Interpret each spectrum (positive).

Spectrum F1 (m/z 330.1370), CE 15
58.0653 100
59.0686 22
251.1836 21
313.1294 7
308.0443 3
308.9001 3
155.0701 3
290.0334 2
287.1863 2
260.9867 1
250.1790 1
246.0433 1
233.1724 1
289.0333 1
Fragments with one fitting formula: 58.0653 C3H8N+. Tentative formulas, best first: C15H24NO5S+ (score 0.19, explains 36%). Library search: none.

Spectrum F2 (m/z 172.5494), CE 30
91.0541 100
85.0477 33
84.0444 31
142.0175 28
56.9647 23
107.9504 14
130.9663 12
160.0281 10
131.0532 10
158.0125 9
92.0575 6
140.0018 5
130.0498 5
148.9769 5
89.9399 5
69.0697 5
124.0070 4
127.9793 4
Likely inorganic or metal-containing ion. A better scan would help confirm this. (p = 0.78).

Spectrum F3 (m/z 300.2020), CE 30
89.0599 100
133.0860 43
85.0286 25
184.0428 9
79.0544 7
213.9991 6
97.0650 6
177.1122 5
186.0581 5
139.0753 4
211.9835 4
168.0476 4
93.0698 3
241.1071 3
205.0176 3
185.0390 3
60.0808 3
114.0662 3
[M+NH4]+ of C12H26O7; best candidate, uncertain: Hexaethylene glycol, OCCOCCOCCOCCOCCOCCO. (p = 0.56).
Fragment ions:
- 139.0753 = C8H11O2+
- 133.0860 = C6H13O3+
- 97.0650 = C6H9O+
- 89.0599 = C4H9O2+
- 85.0286 = C4H5O2+
- 79.0544 = C6H7+
Ranked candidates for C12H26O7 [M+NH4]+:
- Hexaethylene glycol, OCCOCCOCCOCCOCCOCCO (0.56)
- other (0.44)

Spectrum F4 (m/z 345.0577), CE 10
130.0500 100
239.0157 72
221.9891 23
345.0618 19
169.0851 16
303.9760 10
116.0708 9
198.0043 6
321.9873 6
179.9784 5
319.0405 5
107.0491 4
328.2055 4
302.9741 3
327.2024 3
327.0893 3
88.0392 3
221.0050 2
Fragments with one fitting formula: 130.0500 C5H8NO3+, 116.0708 C5H10NO2+. Tentative formulas, best first: C13H17N2O5S2+ (score 0.27, explains 66%). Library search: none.

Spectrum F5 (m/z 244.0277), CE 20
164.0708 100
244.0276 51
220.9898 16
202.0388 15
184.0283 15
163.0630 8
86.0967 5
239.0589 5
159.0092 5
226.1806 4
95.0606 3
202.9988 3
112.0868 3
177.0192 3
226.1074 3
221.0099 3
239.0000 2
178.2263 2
Mass differences fit SO3 to 164.0708. Tentative formulas, best first: C9H10NO5S+ (score 0.15, explains 28%). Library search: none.

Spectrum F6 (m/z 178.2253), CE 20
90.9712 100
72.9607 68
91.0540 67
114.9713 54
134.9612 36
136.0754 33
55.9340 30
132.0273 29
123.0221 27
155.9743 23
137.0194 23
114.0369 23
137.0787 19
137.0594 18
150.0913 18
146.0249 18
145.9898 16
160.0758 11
No confident formula. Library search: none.

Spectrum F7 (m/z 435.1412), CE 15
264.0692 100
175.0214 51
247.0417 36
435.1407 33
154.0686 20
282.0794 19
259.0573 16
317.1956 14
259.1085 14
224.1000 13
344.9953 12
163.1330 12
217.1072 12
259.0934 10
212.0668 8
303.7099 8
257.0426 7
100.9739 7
Mass differences fit C6H8O6 to 259.1085. Fragments with one fitting formula: 163.1330 C8H19O3+. No confident formula. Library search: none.

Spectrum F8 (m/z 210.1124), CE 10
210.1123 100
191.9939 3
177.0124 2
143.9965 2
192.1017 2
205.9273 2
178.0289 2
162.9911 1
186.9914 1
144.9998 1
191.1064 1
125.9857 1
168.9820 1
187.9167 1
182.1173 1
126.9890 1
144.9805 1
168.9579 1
Mass differences fit H2O to 192.1017, CO to 182.1173. No confident formula. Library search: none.

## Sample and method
Organism listed for the study: Homo sapiens
Study: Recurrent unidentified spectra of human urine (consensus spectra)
